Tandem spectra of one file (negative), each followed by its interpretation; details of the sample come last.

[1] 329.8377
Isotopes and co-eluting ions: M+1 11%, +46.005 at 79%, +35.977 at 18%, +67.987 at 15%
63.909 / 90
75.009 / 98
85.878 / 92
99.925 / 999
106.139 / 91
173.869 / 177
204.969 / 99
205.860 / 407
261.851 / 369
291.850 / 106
Likely inorganic or metal-containing ion. Observed at 3.1 min. Energy setting: 40.

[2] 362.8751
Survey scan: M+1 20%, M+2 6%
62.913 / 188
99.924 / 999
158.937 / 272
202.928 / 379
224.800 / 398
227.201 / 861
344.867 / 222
Likely inorganic or metal-containing ion. Observed at 3.1 min. Energy setting: 40.

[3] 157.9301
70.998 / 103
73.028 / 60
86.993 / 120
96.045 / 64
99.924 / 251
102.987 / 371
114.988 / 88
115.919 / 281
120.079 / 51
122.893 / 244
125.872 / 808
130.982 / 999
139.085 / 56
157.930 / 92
Likely inorganic or metal-containing ion. The spectrum may be mixed. Observed at 3.0 min. Energy setting: 40.

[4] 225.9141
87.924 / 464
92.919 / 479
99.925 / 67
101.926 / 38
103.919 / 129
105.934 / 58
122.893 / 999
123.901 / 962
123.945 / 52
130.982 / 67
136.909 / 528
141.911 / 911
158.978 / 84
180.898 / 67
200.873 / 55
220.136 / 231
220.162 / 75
Likely inorganic or metal-containing ion. The spectrum may be mixed. Observed at 3.1 min. Energy setting: 40.

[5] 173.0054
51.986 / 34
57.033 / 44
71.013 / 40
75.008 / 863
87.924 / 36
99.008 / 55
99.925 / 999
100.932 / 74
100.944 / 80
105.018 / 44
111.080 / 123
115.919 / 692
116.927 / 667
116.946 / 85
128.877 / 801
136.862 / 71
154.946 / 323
Likely inorganic or metal-containing ion. The spectrum may be mixed. Observed at 3.1 min. Energy setting: 40.

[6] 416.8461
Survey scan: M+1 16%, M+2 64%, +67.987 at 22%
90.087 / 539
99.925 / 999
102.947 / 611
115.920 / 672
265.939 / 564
Likely inorganic or metal-containing ion. Observed at 3.1 min. Energy setting: 40.

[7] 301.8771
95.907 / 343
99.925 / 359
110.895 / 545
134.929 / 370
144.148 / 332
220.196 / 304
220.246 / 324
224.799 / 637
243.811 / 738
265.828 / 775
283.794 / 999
Likely inorganic or metal-containing ion. The spectrum may be mixed. Observed at 3.1 min. Energy setting: 40.

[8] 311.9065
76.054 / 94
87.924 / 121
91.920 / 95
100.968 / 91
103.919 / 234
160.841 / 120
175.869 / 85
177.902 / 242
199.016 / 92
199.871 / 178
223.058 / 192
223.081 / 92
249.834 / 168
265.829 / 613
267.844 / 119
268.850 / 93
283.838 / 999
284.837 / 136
Likely inorganic or metal-containing ion. The spectrum may be mixed. Observed at 3.1 min. Energy setting: 40.

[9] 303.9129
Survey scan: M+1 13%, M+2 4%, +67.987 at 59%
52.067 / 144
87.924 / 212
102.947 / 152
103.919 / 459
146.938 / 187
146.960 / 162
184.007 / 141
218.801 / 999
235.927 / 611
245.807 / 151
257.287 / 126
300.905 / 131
Likely inorganic or metal-containing ion. Observed at 3.1 min. Energy setting: 40.

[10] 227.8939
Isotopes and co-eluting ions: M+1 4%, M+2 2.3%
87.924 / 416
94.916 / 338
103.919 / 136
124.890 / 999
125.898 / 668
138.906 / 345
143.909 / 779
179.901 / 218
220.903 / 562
Likely inorganic or metal-containing ion. Observed at 3.1 min. Energy setting: 40.

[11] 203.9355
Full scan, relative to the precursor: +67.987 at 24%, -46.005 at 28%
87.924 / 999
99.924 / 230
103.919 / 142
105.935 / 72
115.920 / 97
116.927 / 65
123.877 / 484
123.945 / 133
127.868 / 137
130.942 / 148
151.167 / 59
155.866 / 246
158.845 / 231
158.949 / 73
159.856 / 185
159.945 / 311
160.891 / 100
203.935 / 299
Likely inorganic or metal-containing ion. Observed at 3.1 min. Energy setting: 40.

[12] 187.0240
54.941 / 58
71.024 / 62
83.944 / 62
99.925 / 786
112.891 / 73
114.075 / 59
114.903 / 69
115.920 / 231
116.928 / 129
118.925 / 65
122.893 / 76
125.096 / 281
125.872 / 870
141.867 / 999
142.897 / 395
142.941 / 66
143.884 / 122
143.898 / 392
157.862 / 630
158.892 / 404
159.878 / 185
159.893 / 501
Likely inorganic or metal-containing ion. The spectrum may be mixed. Observed at 3.1 min. Energy setting: 40.

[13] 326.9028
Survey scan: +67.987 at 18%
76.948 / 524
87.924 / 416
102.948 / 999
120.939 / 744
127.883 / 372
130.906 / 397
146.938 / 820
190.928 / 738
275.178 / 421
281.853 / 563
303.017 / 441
Likely inorganic or metal-containing ion. Observed at 3.0 min. Energy setting: 40.

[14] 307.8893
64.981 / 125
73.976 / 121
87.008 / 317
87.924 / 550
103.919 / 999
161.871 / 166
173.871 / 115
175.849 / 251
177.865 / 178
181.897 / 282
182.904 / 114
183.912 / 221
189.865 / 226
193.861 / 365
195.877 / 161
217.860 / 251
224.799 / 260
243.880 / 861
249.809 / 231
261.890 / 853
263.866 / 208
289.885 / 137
Likely inorganic or metal-containing ion. The spectrum may be mixed. Observed at 3.1 min. Energy setting: 40.

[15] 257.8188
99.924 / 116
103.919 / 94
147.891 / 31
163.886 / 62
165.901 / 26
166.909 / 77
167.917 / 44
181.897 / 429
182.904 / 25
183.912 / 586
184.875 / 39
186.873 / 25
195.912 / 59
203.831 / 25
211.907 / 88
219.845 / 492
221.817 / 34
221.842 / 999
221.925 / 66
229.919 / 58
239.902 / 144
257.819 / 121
Likely inorganic or metal-containing ion. The spectrum may be mixed. Observed at 3.1 min. Energy setting: 40.

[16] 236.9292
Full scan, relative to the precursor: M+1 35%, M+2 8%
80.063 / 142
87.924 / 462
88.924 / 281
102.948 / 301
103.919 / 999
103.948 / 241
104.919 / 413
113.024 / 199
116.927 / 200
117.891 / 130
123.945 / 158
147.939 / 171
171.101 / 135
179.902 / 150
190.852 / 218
Likely inorganic or metal-containing ion. Observed at 3.1 min. Energy setting: 40.

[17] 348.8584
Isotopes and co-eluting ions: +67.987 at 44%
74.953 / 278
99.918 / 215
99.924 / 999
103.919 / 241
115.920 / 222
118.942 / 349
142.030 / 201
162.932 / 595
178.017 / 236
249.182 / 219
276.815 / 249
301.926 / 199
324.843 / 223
Likely inorganic or metal-containing ion. Observed at 3.1 min. Energy setting: 40.

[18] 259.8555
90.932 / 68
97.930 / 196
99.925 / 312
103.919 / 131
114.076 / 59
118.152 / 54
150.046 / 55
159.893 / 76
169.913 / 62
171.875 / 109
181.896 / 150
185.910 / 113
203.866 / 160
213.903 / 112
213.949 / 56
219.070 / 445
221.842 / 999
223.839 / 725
Likely inorganic or metal-containing ion. The spectrum may be mixed. Observed at 3.1 min. Energy setting: 40.

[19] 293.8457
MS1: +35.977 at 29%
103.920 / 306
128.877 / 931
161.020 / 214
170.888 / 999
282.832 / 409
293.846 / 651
Likely inorganic or metal-containing ion. Observed at 3.1 min. Energy setting: 40.

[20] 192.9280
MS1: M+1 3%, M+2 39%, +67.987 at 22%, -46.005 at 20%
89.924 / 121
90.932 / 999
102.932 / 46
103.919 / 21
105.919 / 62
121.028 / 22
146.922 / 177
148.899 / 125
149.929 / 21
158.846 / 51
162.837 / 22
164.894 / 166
Likely inorganic or metal-containing ion. Observed at 3.1 min. Energy setting: 40.

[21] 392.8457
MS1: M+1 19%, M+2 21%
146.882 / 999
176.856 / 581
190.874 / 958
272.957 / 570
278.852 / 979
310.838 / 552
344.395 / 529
Likely inorganic or metal-containing ion. Observed at 3.1 min. Energy setting: 40.

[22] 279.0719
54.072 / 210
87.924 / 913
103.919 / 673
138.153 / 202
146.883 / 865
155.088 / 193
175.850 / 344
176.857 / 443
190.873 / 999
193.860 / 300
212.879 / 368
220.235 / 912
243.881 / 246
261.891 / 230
Likely inorganic or metal-containing ion. The spectrum may be mixed. Observed at 3.1 min. Energy setting: 40.

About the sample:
Sample origin: Edwardsiella tarda
MS platform: Agilent 6470A
Material: Bacterial cells
Strain: ATCC 15947
Treatment: exogenous L-arginine
Medium: M9 minimal medium
Time: 5 h
Sample metadata: sample source: Wild-type
Title: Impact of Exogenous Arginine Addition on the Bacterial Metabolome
